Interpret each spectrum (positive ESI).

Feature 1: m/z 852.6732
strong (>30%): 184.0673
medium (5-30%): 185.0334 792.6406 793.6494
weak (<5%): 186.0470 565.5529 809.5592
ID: Best ion formula, uncertain: C50H93NO7P+. What was isolated is the M+2 isotope of that ion. Observed at 1376 s.

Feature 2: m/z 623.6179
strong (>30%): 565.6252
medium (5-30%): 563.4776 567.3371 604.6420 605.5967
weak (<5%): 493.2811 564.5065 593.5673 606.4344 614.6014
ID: Likely inorganic or metal-containing ion. This scan alone may not settle the call. Observed at 1375 s.

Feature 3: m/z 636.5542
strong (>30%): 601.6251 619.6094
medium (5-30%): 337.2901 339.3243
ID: Best ion formula, uncertain: C39H74NO5+. This scan alone may not settle the call. Some main peaks are unassigned, so the spectrum may be mixed. Observed at 1360 s.

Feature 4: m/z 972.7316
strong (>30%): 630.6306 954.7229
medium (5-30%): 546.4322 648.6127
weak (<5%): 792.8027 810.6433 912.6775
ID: Best ion formula, uncertain: C54H102NO13+. Likely class: Sphingolipids. Observed at 1381 s.
Annotated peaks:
  954.7229 = C54H100NO12+ (H2O lost)
  912.6775 = C51H94NO12+ (C3H8O lost)

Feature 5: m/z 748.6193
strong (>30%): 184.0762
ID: Likely the lipid PC O-34:0 (C42H86NO7P, [M+H]+). Observed at 1377 s.
Annotated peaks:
  184.0762 = C12H10NO+

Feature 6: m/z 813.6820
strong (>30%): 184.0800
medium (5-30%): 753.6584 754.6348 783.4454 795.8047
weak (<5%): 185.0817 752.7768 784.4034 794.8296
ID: Best ion formula, uncertain: C47H94N2O6P+. Observed at 1362 s.

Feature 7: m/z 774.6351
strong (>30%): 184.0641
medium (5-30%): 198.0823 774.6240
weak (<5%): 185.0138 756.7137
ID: Best ion formula, uncertain: C44H89NO7P+. This scan alone may not settle the call. Observed at 1382 s.

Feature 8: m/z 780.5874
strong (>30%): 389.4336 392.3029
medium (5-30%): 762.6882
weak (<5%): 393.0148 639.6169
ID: A weak lead: PE 40:3, C45H84NO8P, [M+H-H2O]+. Observed at 1366 s.

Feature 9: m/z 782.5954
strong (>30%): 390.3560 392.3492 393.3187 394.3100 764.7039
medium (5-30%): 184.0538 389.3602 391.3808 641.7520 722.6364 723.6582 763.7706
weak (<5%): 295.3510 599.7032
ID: Best ion formula, uncertain: C45H83NO7P+. What was isolated is the M+2 isotope of that ion. Observed at 1369 s.

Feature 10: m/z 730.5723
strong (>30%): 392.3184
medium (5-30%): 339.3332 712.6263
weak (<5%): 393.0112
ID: Ion formula C41H81NO7P+; adduct and structure open. Likely class: Glycerophospholipids. This scan alone may not settle the call. Observed at 1381 s.

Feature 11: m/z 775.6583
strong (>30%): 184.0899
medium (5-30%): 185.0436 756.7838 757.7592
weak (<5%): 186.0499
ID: Best ion formula, uncertain: C44H90N2O6P+. What was isolated is the M+2 isotope of that ion. Observed at 1362 s.

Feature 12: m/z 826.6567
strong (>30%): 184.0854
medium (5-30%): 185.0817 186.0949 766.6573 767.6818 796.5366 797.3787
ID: A weak lead: PC O-40:4, C48H90NO7P, [M+H]+. What was isolated is the M+2 isotope of that ion. Observed at 1382 s.

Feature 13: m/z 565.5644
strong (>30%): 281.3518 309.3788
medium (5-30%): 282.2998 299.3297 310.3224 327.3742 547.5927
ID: Best ion formula, uncertain: C36H73N2O2+. This scan alone may not settle the call. Some main peaks are unassigned, so the spectrum may be mixed. Observed at 1373 s.

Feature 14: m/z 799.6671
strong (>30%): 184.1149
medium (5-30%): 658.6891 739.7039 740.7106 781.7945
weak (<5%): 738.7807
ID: Ion formula C46H92N2O6P+; adduct and structure open. This scan alone may not settle the call. Some main peaks are unassigned, so the spectrum may be mixed. Observed at 1386 s.

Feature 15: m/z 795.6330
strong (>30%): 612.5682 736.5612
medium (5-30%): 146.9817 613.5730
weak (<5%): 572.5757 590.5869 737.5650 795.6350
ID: C44H89N2NaO6P+; most likely C44H89N2O6P as [M+Na]+. No structure assigned. Observed at 1364 s.
Annotated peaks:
  795.6350 = C44H89N2NaO6P+ (precursor)
  736.5612 = C41H80NNaO6P+ (C3H9N lost)
  146.9817 = C2H5NaO4P+

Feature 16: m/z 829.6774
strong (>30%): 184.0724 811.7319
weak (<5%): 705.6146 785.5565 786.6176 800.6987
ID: Best ion formula, uncertain: C47H94N2O7P+. Observed at 1369 s.
Annotated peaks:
  184.0724 = C5H15NO4P+

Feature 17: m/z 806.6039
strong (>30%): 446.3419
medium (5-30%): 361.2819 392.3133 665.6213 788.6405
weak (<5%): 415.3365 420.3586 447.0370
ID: Ion formula C47H85NO7P+; adduct and structure open. This scan alone may not settle the call. Observed at 1385 s.

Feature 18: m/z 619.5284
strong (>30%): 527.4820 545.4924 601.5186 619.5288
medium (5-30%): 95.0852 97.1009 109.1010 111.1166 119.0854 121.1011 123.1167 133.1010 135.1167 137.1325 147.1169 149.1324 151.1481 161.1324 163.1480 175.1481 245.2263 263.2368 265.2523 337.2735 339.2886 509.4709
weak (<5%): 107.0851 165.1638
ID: C39H71O5+; most likely C39H70O5 as [M+H]+. No structure assigned. Observed at 1354 s.
Annotated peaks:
  619.5288 = C39H71O5+ (precursor)
  601.5186 = C39H69O4+ (H2O lost)
  545.4924 = C36H65O3+ (C3H6O2 lost)
  527.4820 = C36H63O2+ (C3H8O3 lost)
  509.4709 = C36H61O+
  339.2886 = C21H39O3+
  337.2735 = C21H37O3+
  265.2523 = C18H33O+
  263.2368 = C18H31O+
  245.2263 = C18H29+
  175.1481 = C13H19+
  165.1638 = C12H21+
  163.1480 = C12H19+
  161.1324 = C12H17+
  151.1481 = C11H19+
  149.1324 = C11H17+
  147.1169 = C11H15+
  137.1325 = C10H17+
  135.1167 = C10H15+
  133.1010 = C10H13+
  123.1167 = C9H15+
  121.1011 = C9H13+
  119.0854 = C9H11+
  111.1166 = C8H15+
  109.1010 = C8H13+
  107.0851 = C8H11+
  97.1009 = C7H13+
  95.0852 = C7H11+

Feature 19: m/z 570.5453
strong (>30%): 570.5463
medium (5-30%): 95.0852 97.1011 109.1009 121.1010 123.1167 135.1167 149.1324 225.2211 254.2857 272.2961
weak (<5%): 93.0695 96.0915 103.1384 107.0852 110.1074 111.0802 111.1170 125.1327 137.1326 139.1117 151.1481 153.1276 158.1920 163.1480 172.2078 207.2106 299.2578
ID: Best ion formula, uncertain: C35H72NO4+. This scan alone may not settle the call. Observed at 1363 s.
Annotated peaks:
  570.5463 = C35H72NO4+ (precursor)
  299.2578 = C18H35O3+
  225.2211 = C15H29O+
  207.2106 = C15H27+
  163.1480 = C12H19+
  153.1276 = C10H17O+
  151.1481 = C11H19+
  149.1324 = C11H17+
  139.1117 = C9H15O+
  137.1326 = C10H17+
  135.1167 = C10H15+
  125.1327 = C9H17+
  123.1167 = C9H15+
  121.1010 = C9H13+
  111.1170 = C8H15+
  111.0802 = C7H11O+
  109.1009 = C8H13+
  107.0852 = C8H11+
  97.1011 = C7H13+
  95.0852 = C7H11+
  93.0695 = C7H9+

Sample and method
Sample origin: Homo sapiens
Instrument: LTQ Velos ETD
Study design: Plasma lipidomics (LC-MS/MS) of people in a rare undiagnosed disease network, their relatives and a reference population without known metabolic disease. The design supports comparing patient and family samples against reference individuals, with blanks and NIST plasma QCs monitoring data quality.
Method: LC-MS/MS lipidomics positive mode
Material: blood plasma
Clinical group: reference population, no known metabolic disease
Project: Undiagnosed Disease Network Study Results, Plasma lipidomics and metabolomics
